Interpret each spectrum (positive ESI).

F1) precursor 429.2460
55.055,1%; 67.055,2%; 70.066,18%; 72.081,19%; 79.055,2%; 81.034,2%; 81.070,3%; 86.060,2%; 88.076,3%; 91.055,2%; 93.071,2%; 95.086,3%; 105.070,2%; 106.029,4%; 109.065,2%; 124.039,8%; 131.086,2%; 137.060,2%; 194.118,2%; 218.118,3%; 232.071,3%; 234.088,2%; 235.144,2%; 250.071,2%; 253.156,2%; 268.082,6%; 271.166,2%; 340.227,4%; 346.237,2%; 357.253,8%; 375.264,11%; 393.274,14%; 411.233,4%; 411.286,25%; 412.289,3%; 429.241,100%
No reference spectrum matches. No confident formula. By mass alone: 131.086 C10H11+, 124.039 C6H6NO2+, 109.065 C7H9O+, 105.070 C8H9+, 95.086 C7H11+, 93.071 C7H9+, 91.055 C7H7+, 88.076 C4H10NO+, 86.060 C4H8NO+, 81.070 C6H9+, 81.034 C5H5O+, 79.055 C6H7+, 72.081 C4H10N+, 70.066 C4H8N+, 67.055 C5H7+, 55.055 C4H7+. Commonly read as 70.066 (proline immonium), though other structures fit. The spectrum may be mixed. tR 5.6 min. Energy setting: 40.

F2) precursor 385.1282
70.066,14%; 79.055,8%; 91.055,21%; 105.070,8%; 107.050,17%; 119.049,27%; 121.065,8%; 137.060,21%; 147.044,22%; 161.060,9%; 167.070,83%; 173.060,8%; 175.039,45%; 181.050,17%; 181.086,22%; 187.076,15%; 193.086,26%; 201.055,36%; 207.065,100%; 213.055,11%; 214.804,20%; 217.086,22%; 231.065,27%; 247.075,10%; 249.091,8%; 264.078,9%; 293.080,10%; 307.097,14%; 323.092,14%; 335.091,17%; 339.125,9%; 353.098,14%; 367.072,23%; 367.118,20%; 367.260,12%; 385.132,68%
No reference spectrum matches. No confident formula. By mass alone: 107.050 C7H7O+, 105.070 C8H9+, 91.055 C7H7+, 79.055 C6H7+, 70.066 C4H8N+. Commonly read as 91.055 (benzyl or tropylium), though other structures fit. The spectrum may be mixed. tR 5.6 min. Energy setting: 40.

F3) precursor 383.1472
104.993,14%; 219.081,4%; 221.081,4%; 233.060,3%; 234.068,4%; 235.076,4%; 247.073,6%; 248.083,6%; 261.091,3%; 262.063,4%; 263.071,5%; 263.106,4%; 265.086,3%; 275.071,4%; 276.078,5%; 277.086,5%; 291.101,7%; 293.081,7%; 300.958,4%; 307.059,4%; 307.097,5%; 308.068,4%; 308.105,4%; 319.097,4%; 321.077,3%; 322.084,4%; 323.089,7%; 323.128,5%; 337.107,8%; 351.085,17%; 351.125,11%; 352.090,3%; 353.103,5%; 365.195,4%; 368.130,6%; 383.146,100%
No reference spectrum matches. No confident formula. Losses from the precursor: C2H6O to 337.107. The spectrum may be mixed. tR 5.6 min. Energy setting: 40.

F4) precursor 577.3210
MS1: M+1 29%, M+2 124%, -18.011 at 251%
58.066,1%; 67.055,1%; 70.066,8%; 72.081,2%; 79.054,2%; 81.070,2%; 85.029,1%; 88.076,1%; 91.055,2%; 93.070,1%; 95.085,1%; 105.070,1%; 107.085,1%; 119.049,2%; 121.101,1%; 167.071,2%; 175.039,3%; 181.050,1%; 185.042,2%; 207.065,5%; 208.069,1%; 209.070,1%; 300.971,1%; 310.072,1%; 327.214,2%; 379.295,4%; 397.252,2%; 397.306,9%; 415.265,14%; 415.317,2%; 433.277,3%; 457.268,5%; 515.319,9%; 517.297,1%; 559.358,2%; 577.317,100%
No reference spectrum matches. No confident formula. By mass alone: 121.101 C9H13+, 107.085 C8H11+, 105.070 C8H9+, 95.085 C7H11+, 93.070 C7H9+, 91.055 C7H7+, 88.076 C4H10NO+, 85.029 C4H5O2+, 81.070 C6H9+, 79.054 C6H7+, 72.081 C4H10N+, 70.066 C4H8N+, 67.055 C5H7+, 58.066 C3H8N+. Commonly read as 70.066 (proline immonium), though other structures fit. tR 5.6 min. Energy setting: 40.

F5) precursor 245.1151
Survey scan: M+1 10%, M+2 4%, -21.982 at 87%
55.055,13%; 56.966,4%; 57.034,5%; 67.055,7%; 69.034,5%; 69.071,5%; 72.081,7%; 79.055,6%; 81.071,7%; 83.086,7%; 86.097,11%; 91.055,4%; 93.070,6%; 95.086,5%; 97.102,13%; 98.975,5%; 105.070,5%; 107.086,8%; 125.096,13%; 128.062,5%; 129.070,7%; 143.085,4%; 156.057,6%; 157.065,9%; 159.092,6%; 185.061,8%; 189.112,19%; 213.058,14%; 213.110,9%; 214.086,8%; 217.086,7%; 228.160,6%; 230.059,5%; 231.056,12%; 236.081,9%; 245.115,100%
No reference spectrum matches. No confident formula. By mass alone: 143.085 C11H11+, 125.096 C8H13O+, 107.086 C8H11+, 105.070 C8H9+, 97.102 C7H13+, 95.086 C7H11+, 93.070 C7H9+, 91.055 C7H7+, 86.097 C5H12N+, 83.086 C6H11+, 81.071 C6H9+, 79.055 C6H7+, 72.081 C4H10N+, 69.071 C5H9+, 69.034 C4H5O+, 67.055 C5H7+, 55.055 C4H7+. Commonly read as 91.055 (benzyl or tropylium), 86.097 (leucine or isoleucine immonium), though other structures fit. tR 5.6 min. Energy setting: 40.

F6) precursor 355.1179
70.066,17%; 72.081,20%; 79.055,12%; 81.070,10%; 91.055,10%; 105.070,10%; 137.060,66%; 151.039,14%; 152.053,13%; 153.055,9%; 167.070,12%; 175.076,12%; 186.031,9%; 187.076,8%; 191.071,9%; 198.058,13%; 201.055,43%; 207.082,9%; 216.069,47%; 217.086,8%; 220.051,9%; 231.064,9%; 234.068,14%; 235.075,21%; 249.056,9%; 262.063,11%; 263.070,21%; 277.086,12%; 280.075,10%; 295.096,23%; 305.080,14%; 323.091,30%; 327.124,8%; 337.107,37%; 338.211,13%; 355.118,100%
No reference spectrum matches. Ranked ion formulas (unconfirmed): C12H23N2O8S+, score 0.15. By mass alone: 153.055 C8H9O3+, 105.070 C8H9+, 91.055 C7H7+, 81.070 C6H9+, 79.055 C6H7+, 72.081 C4H10N+, 70.066 C4H8N+. Commonly read as 91.055 (benzyl or tropylium), 70.066 (proline immonium), though other structures fit. The spectrum may be mixed. tR 5.6 min. Energy setting: 40.

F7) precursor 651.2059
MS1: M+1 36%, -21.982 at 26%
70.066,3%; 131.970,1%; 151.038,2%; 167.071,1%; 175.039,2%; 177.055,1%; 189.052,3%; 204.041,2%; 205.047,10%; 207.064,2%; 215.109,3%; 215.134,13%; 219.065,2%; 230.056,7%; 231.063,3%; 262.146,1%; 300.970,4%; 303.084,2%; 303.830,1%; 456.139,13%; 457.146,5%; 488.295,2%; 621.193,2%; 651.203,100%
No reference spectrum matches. Ranked ion formulas (unconfirmed): C37H30F3N4O2S+, score 0.11. By mass alone: 70.066 C4H8N+. Commonly read as 70.066 (proline immonium), though other structures fit. tR 5.6 min. Energy setting: 40.

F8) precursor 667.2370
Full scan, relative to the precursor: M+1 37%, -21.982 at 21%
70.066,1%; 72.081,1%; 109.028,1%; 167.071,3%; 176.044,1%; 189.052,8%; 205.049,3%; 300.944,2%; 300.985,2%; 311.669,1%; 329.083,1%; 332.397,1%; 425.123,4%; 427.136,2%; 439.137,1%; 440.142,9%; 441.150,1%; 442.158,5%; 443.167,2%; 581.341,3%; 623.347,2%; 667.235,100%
Composition C33H40NaO13+; not identified further. This scan alone may not settle the call. tR 5.6 min. Energy setting: 40.

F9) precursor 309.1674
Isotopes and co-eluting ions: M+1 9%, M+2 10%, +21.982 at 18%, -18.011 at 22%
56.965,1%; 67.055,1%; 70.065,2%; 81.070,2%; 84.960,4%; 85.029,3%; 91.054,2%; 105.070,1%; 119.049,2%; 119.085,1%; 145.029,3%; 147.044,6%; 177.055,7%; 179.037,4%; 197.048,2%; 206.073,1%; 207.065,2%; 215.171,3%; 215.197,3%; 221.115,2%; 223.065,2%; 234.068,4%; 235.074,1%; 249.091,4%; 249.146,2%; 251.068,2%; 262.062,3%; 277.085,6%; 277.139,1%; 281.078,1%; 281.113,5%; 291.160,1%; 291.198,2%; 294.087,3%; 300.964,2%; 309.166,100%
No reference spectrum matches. No confident formula. Losses from the precursor: C2H4O2 to 249.146. By mass alone: 105.070 C8H9+, 91.054 C7H7+, 85.029 C4H5O2+, 81.070 C6H9+, 70.065 C4H8N+, 67.055 C5H7+. Commonly read as 91.054 (benzyl or tropylium), 70.065 (proline immonium), though other structures fit. tR 5.6 min. Energy setting: 40.

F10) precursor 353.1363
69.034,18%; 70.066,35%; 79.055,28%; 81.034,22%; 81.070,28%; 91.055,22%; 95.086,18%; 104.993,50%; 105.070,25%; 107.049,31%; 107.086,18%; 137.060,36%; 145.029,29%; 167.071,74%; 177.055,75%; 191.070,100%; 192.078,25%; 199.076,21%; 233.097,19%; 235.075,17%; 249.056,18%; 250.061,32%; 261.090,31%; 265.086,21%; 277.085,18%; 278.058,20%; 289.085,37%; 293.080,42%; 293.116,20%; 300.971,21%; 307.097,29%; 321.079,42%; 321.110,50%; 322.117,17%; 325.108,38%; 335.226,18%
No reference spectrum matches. No confident formula. By mass alone: 107.086 C8H11+, 107.049 C7H7O+, 105.070 C8H9+, 95.086 C7H11+, 91.055 C7H7+, 81.070 C6H9+, 81.034 C5H5O+, 79.055 C6H7+, 70.066 C4H8N+, 69.034 C4H5O+. Commonly read as 91.055 (benzyl or tropylium), 70.066 (proline immonium), though other structures fit. The spectrum may be mixed. tR 5.6 min. Energy setting: 40.

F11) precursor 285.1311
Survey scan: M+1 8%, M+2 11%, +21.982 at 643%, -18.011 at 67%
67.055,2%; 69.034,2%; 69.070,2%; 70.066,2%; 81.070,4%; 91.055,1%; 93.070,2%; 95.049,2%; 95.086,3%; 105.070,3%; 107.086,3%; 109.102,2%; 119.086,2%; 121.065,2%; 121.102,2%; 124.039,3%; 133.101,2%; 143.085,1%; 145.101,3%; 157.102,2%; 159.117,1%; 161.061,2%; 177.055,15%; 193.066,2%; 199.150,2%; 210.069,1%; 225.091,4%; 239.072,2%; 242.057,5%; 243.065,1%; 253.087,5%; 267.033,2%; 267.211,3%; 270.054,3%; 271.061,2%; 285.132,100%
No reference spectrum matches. No confident formula. By mass alone: 159.117 C12H15+, 157.102 C12H13+, 145.101 C11H13+, 143.085 C11H11+, 133.101 C10H13+, 121.102 C9H13+, 121.065 C8H9O+, 119.086 C9H11+, 109.102 C8H13+, 107.086 C8H11+, 105.070 C8H9+, 95.086 C7H11+, 95.049 C6H7O+, 93.070 C7H9+, 91.055 C7H7+, 81.070 C6H9+, 70.066 C4H8N+, 69.070 C5H9+, 69.034 C4H5O+, 67.055 C5H7+. tR 5.6 min. Energy setting: 40.

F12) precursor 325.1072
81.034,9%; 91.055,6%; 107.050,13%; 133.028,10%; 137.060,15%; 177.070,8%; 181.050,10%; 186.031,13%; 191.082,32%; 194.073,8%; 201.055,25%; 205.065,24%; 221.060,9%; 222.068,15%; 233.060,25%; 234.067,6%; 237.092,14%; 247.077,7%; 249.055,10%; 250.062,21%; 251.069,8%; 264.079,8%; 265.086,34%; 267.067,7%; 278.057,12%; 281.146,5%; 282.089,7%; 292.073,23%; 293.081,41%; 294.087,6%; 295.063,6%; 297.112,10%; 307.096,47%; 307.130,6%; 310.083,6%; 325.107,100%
Composition C19H17O5+; not identified further. The spectrum may be mixed. tR 5.6 min. Energy setting: 40.
Ranked candidates: COc1cc(-c2cc3cc(C=CC=O)cc(OC)c3o2)ccc1O as [M+H]+, p=10%; Decarboxylated 8,5'-diferulic acid, COc1cc(C=Cc2cc(C=CC(=O)O)cc(OC)c2O)ccc1O as [M+H-H2O]+, p=5%; none of these, p=85%
Annotated peaks: 81.034 C5H5O+; 91.055 C7H7+; 107.050 C7H7O+; 133.028 C8H5O2+; 137.060 C8H9O2+; 177.070 C14H9+; 181.050 C9H9O4+; 186.031 C11H6O3+•; 194.073 C14H10O+•; 201.055 C12H9O3+; 205.065 C15H9O+; 221.060 C15H9O2+; 222.068 C15H10O2+•; 233.060 C16H9O2+; 237.092 C16H13O2+; 249.055 C16H9O3+; 250.062 C16H10O3+•; 264.079 C17H12O3+•; 265.086 C17H13O3+; 267.067 C16H11O4+; 278.057 C17H10O4+•; 282.089 C17H14O4+•; 292.073 C18H12O4+•; 293.081 C18H13O4+; 297.112 C18H17O4+; 325.107 C19H17O5+ (precursor)

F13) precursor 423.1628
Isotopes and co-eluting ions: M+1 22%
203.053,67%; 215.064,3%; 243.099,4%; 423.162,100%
Ion C19H28NaO9+, likely [M+Na]+ of C19H28O9; structure open. tR 5.6 min. Energy setting: 40.
Annotated peaks: 203.053 C6H12NaO6+; 243.099 C13H16NaO3+; 423.162 C19H28NaO9+ (precursor)

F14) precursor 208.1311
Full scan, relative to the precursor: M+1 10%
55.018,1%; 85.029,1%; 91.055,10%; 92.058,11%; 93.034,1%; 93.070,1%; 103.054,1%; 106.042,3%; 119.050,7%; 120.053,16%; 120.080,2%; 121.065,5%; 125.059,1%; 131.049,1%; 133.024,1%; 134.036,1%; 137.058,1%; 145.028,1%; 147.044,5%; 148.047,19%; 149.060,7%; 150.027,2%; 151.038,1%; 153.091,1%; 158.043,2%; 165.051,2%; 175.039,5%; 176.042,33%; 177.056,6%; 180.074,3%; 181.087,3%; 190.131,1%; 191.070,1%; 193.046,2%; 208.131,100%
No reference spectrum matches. No confident formula. tR 5.6 min. Energy setting: 40.

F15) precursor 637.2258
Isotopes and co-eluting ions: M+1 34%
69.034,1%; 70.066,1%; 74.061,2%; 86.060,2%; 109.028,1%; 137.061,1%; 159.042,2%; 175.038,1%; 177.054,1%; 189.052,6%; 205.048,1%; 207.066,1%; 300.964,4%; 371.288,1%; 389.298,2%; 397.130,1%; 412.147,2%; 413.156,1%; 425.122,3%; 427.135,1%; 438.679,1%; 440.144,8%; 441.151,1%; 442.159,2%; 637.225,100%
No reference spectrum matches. No confident formula. By mass alone: 86.060 C4H8NO+, 74.061 C3H8NO+, 70.066 C4H8N+, 69.034 C4H5O+. tR 5.6 min. Energy setting: 40.

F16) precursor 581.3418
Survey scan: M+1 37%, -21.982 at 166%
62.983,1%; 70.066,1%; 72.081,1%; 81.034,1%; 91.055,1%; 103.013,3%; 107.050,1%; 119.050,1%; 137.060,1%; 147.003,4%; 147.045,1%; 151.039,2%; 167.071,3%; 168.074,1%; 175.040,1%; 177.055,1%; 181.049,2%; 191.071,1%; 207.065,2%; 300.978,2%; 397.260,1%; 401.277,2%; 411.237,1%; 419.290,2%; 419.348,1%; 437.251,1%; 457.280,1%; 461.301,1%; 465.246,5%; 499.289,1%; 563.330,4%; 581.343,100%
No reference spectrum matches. No confident formula. Losses from the precursor: C6H10O5 to 419.290. By mass alone: 107.050 C7H7O+, 91.055 C7H7+, 81.034 C5H5O+, 72.081 C4H10N+, 70.066 C4H8N+. Commonly read as 70.066 (proline immonium), though other structures fit. tR 5.6 min. Energy setting: 40.

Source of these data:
Organism or sample type: Triticum aestivum
MS platform: Thermo Q Exactive HF-X Orbitrap
Run details: material: grain; method: positive polarity, C18; extract: 80% methanol; strain: Zhoumai 22; chromatography: Reversed phase; Thermo Hypersil GOLD C18 (100 x 2.1mm, 1.9um); sample source: wheat grains
Dataset: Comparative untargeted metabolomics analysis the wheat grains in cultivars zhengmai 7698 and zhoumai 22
